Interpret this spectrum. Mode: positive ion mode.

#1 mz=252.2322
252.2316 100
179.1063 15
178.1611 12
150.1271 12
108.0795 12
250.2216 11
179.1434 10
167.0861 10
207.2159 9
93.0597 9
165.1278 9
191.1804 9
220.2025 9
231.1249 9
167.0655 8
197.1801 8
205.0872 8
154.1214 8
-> Ion formula probably C16H30NO+. RT = 6.9 min

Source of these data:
Source: Tunicata
Acquired on: Bruker Maxis qTOF
Preparation in this study: Tunicate extracts analysed on a Bruker Maxis qTOF mass spectrometer.
This injection: method: Bruker Maxis qTOF; setting: South Africa marine collection; material: tunicate extract
Dataset: South African Tunicate Collection
